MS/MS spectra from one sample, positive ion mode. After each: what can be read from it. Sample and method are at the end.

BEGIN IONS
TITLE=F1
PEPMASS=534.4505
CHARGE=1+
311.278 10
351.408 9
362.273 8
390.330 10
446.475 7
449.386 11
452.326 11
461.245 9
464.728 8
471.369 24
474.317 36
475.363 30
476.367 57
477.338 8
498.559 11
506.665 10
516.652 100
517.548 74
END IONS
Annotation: Best ion formula, uncertain: C33H60NO4+. Much of the strong signal is not assigned to this ion. Retention 81.1 min.

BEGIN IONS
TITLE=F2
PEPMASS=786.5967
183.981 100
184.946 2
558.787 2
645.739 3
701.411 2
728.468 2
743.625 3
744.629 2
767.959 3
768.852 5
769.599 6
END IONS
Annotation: Best ion formula, uncertain: C44H85NO8P+. Retention 81.1 min.

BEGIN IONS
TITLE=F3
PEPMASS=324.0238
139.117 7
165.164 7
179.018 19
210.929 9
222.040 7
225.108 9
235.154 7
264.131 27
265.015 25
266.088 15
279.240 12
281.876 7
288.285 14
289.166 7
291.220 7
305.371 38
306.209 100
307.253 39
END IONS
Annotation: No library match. No formula scored well. Retention 81.8 min.

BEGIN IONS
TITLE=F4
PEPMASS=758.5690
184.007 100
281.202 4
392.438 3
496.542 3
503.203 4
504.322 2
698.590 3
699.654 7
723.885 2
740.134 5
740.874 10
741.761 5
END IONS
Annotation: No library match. Ranked ion formulas (unconfirmed): C42H81NO8P+, score 0.32. Retention 82.2 min.

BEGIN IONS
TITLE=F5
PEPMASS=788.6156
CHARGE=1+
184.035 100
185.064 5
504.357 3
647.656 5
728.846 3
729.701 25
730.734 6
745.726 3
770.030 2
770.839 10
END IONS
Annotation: Best ion formula, uncertain: C44H87NO8P+. A better scan would help confirm this. Retention 82.3 min.

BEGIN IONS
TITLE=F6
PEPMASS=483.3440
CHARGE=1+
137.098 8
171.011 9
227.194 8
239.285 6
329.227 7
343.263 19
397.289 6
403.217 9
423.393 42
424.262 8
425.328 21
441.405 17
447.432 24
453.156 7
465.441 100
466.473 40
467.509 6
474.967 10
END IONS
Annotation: Best ion formula, uncertain: C29H48NaO4+. Another ion of the same compound would help confirm this. Much of the strong signal is not assigned to this ion. Retention 82.3 min.

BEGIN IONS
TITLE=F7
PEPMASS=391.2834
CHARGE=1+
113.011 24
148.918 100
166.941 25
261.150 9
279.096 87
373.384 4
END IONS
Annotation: Best ion formula, uncertain: C24H39O4+. Much of the strong signal is not assigned to this ion. Retention 83.0 min.

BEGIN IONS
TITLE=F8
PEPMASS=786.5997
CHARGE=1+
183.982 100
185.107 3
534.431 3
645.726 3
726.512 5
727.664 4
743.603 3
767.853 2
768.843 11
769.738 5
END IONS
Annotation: Best ion formula, uncertain: C44H85NO8P+. A better scan would help confirm this. Much of the strong signal is not assigned to this ion. Retention 83.2 min.

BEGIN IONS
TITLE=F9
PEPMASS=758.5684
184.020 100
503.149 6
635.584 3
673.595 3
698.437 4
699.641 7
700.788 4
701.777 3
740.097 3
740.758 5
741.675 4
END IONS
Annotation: Best ion formula, uncertain: C42H81NO8P+. Retention 83.2 min.

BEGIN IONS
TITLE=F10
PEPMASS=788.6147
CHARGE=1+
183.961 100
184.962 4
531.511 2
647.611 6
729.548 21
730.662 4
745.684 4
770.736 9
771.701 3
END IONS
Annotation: Best ion formula, uncertain: C44H87NO8P+. Much of the strong signal is not assigned to this ion. Retention 83.4 min.

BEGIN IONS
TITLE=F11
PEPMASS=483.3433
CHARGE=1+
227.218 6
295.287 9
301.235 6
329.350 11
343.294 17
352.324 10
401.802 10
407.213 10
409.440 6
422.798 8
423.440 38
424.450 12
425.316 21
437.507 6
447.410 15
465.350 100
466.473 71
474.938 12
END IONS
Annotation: Best ion formula, uncertain: C29H48NaO4+. Another ion of the same compound would help confirm this. Much of the strong signal is not assigned to this ion. Retention 83.4 min.

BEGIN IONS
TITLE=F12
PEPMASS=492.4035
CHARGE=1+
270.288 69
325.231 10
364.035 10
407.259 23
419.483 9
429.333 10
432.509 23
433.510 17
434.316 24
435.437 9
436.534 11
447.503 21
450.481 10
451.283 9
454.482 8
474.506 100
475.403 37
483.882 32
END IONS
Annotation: Best ion formula, uncertain: C30H54NO4+. Much of the strong signal is not assigned to this ion. Retention 83.6 min.

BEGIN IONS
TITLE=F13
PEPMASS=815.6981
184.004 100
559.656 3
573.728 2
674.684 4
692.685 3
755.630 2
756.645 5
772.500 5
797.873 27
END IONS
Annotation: Best ion formula, uncertain: C47H96N2O6P+. Another ion of the same compound would help confirm this. Retention 84.1 min.

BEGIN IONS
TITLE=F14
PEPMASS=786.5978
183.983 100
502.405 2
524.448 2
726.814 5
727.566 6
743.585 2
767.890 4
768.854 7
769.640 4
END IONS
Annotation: Best ion formula, uncertain: C44H85NO8P+. Much of the strong signal is not assigned to this ion. Retention 84.3 min.

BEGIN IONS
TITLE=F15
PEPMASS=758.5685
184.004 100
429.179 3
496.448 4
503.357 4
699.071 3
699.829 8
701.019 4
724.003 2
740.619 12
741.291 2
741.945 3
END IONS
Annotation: Probably PC 34:2, C42H80NO8P, as [M+H]+. Retention 84.3 min.

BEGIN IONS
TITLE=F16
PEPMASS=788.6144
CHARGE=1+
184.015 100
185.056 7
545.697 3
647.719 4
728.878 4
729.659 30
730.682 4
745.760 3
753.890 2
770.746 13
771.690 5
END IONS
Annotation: Probably PC 36:1, C44H86NO8P, as [M+H]+. Retention 84.4 min.
Fragment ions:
- 185.056: C5H14O5P+
- 184.015: C7H7NO3P+

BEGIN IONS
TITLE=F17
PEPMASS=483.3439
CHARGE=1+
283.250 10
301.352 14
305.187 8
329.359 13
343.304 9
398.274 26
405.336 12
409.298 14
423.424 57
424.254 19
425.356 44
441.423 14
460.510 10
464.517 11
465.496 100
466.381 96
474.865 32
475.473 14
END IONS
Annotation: Best ion formula, uncertain: C29H48NaO4+. Another ion of the same compound would help confirm this. Much of the strong signal is not assigned to this ion. Retention 84.4 min.

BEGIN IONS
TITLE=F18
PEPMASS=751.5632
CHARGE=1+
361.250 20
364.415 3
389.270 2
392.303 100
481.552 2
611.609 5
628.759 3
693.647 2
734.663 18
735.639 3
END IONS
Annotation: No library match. Ranked ion formulas (unconfirmed): C44H80O7P+, score 0.15. Retention 84.6 min.

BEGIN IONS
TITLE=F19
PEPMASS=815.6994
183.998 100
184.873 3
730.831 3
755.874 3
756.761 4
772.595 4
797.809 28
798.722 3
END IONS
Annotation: Best ion formula, uncertain: C47H96N2O6P+. Another ion of the same compound would help confirm this. Much of the strong signal is not assigned to this ion. Retention 85.1 min.

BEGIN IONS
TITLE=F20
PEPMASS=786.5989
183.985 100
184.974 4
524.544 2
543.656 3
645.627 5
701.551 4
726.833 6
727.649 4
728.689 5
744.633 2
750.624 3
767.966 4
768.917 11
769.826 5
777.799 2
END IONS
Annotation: Best ion formula, uncertain: C44H85NO8P+. Much of the strong signal is not assigned to this ion. Retention 85.3 min.

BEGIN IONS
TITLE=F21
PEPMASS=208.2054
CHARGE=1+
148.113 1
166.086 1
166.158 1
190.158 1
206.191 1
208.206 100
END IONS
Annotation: Best ion formula, uncertain: C14H26N+. Retention 85.3 min.

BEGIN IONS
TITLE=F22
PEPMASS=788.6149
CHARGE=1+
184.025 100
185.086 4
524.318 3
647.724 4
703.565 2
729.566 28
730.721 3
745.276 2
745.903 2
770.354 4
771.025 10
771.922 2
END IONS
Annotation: Best ion formula, uncertain: C44H87NO8P+. Retention 85.4 min.

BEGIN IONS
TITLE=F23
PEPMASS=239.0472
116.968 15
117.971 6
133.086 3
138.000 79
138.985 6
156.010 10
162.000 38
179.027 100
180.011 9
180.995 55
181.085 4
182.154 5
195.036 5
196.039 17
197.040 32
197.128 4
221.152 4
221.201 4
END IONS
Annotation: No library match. Ranked ion formulas (unconfirmed): C10H11N2O3S+, score 0.25. Mass differences fit C2H4O2 to 179.027. Retention 85.8 min.

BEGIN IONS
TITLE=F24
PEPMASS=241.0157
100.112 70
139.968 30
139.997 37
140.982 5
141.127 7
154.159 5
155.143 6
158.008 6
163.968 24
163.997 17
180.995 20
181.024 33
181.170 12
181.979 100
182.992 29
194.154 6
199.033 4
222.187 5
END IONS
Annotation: Reads as calcium adduct ion (CaC4H13N2O5S+). Retention 85.9 min.

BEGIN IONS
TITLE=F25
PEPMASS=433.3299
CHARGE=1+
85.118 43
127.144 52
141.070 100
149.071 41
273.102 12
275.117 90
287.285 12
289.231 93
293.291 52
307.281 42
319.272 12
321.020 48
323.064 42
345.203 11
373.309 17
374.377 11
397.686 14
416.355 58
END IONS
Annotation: Best ion formula, uncertain: C27H45O4+. Much of the strong signal is not assigned to this ion. Retention 86.0 min.

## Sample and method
Sample origin: Papio anubis
Instrument: LTQ Orbitrap Velos (Thermo Scientific)
Study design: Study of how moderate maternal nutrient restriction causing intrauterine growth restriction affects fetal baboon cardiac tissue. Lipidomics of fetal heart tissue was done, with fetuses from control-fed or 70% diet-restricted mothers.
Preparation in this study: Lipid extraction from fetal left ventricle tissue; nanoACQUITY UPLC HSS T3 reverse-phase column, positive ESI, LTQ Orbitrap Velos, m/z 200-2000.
Material: fetal cardiac tissue
Data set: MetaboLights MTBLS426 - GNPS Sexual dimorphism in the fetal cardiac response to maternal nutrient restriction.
